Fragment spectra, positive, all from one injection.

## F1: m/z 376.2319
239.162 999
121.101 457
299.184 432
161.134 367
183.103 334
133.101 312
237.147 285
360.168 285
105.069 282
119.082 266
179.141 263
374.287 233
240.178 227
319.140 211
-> Ion formula C18H34NO7+; adduct and structure open. A better scan would help confirm this. Much of the strong signal is not assigned to this ion. RT 3.5 min.

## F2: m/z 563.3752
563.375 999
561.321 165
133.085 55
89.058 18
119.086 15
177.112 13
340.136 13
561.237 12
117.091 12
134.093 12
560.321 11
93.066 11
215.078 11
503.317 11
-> Tentative composition C27H56NaO10+. This ion alone may not settle the call. RT 3.5 min.

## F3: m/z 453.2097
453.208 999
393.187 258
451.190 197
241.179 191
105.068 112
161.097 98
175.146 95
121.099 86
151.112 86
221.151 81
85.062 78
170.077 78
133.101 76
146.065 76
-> Tentative composition C21H34NaO9+. RT 3.5 min.

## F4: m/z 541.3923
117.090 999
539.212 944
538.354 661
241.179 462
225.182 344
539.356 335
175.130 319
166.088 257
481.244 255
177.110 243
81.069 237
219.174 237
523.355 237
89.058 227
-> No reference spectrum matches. Formula: undetermined. Low-mass fragments fit 117.090 C6H13O2+, 81.069 C6H9+. RT 3.6 min.

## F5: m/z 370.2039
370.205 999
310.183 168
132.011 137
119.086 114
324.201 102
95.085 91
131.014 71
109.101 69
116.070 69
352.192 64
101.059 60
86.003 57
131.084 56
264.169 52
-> Tentative composition C19H32NO4S+. RT 3.6 min.

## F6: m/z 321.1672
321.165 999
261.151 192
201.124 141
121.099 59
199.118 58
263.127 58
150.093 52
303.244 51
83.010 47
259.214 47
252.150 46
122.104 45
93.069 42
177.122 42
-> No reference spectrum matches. Formula: undetermined. Low-mass fragments fit 93.069 C7H9+. RT 3.6 min.

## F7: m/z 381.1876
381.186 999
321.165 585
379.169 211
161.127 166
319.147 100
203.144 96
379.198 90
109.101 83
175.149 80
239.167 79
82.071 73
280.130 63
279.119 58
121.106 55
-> Ion formula C18H30NaO7+; adduct and structure open. A better scan would help confirm this. RT 3.6 min.

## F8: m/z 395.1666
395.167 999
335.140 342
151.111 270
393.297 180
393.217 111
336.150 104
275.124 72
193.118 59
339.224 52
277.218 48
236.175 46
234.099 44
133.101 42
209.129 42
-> Tentative composition C18H28NaO8+. RT 3.6 min.

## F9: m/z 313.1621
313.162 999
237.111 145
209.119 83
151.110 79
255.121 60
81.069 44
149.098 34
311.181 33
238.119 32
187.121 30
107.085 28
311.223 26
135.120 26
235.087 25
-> Tentative composition C14H26NaO6+. A better scan would help confirm this. RT 3.6 min.

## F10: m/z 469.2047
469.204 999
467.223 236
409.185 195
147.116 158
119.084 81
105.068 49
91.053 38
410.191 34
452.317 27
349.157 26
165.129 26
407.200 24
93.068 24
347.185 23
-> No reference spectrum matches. Formula: undetermined. Low-mass fragments fit 147.116 C11H15+, 119.084 C9H11+. RT 3.7 min.

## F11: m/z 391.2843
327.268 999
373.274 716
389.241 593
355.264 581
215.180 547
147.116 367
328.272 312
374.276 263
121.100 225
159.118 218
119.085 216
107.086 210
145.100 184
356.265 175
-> Ion formula C24H39O4+; adduct and structure open. A better scan would help confirm this. RT 3.7 min.

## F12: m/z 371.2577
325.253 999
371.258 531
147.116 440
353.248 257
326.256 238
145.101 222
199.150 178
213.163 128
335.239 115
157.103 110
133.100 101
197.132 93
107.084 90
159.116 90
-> Ion formula C24H35O3+; adduct and structure open. A better scan would help confirm this. RT 4.0 min.

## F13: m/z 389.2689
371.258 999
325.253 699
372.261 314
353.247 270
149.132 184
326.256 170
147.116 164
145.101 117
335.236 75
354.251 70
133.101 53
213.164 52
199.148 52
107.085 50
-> Ion formula C24H37O4+; adduct and structure open. A better scan would help confirm this. RT 4.0 min.

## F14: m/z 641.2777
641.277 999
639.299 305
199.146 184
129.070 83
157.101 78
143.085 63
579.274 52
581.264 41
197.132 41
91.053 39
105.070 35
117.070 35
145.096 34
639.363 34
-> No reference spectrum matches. Formula: undetermined. Low-mass fragments fit 157.101 C12H13+, 143.085 C11H11+, 105.070 C8H9+. RT 4.0 min.

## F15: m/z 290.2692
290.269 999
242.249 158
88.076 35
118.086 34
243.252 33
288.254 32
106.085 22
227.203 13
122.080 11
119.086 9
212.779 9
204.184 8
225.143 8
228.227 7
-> Ion formula C16H36NO3+; adduct and structure open. A better scan would help confirm this. RT 4.0 min.

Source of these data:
Species: Homo sapiens
Acquired on: maXis
Preparation in this study: Fecal samples extracted with ethanol; C18 reversed-phase UPLC on a Bruker maXis Impact, positive-mode LC-MS/MS.
Study design: Fecal samples from American Gut Project participants, a subset chosen for high or low plant consumption.
Method: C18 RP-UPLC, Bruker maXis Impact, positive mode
Extract: ethanol
Material: feces
Title: AGP high/low plant consumption subset
Tags: fecal, human
